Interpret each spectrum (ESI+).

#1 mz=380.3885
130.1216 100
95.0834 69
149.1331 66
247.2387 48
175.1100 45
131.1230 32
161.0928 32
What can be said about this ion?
Best ion formula, uncertain: C25H50NO+. A better scan would help confirm this. Much of the strong signal is not assigned to this ion. Eluted at 10.6 min.

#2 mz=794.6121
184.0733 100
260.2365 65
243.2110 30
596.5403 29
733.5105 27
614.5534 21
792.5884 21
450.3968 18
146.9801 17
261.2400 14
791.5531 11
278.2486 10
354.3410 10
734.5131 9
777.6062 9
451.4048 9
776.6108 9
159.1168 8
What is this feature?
Fragments with one fitting formula: 159.1168 C12H15+. No formula scored well. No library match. Eluted at 10.8 min.

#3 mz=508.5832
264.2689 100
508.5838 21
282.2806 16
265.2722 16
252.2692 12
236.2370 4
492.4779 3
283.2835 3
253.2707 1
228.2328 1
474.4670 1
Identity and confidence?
Best ion formula, uncertain: C35H74N+. A better scan would help confirm this. Eluted at 10.8 min.

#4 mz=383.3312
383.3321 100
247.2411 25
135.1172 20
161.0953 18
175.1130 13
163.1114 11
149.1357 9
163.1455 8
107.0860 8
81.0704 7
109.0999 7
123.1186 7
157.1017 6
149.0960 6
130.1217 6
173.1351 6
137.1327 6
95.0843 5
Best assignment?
Tentatively CC(C)CCCC(C)C1CCC2C3=CC=C4CC(=O)CCC4(C)C3CCC21C (C27H42O, [M+H]+). Class: Steroids and steroid derivatives. Estimated probability 0.64. Eluted at 10.6 min.
Chance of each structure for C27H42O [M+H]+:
- CC(C)CCCC(C)C1CCC2C3=CC=C4CC(=O)CCC4(C)C3CCC21C, p=0.64
- 3,5-cholestadien-7-one, CC(C)CCCC(C)C1CCC2C3C(=O)C=C4C=CCCC4(C)C3CCC12C, p=0.10
- other, p=0.26
Assigned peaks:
- m/z 81.0704 C6H9+
- m/z 95.0843 C7H11+
- m/z 107.0860 C8H11+
- m/z 109.0999 C8H13+
- m/z 135.1172 C10H15+
- m/z 137.1327 C10H17+
- m/z 149.0960 C10H13O+
- m/z 161.0953 C11H13O+
- m/z 163.1114 C11H15O+
- m/z 247.2411 C18H31+
- m/z 383.3321 precursor

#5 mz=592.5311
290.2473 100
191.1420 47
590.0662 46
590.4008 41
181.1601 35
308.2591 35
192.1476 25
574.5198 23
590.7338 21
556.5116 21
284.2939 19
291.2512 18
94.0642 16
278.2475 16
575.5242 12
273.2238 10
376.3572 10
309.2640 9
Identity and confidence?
Tentatively the lipid Cer 37:3;O3 (C37H69NO4, [M+H]+). Estimated probability 0.75. Eluted at 10.7 min.
Assigned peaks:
- m/z 94.0642 C6H8N+
- m/z 191.1420 C13H19O+
- m/z 278.2475 C18H32NO+
- m/z 284.2939 C18H38NO+
- m/z 290.2473 C19H32NO+
- m/z 308.2591 C19H34NO2+
- m/z 376.3572 C25H46NO+
- m/z 574.5198 C37H68NO3+ (H2O lost)
- m/z 575.5242 C37H69NO3+•

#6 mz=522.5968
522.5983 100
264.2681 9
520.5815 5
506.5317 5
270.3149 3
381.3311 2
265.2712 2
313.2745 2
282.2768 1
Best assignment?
Ion C36H76N+, likely [M+H]+ of C36H75N; structure open. Eluted at 11.4 min.

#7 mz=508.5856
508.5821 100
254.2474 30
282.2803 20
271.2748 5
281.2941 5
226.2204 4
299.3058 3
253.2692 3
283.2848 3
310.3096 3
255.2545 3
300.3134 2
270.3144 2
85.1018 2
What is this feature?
Best ion formula, uncertain: C35H74N+. A better scan would help confirm this. Eluted at 11.2 min.

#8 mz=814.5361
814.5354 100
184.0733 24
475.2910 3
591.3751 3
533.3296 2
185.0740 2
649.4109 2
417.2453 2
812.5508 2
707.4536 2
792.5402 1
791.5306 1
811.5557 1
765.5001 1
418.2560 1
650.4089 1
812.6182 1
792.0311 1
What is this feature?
Best ion formula, uncertain: C47H77NO8P+. A better scan would help confirm this. Estimated probability 0.76. Eluted at 10.6 min.

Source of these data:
Source given for the study: food metagenome
Acquired on: maXis
Study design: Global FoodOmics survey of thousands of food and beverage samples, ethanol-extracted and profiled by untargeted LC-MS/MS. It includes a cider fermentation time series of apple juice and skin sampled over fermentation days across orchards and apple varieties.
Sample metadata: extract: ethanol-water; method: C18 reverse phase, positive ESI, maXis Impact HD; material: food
Title: GFOP - Food - Plate1-26;28
Accession: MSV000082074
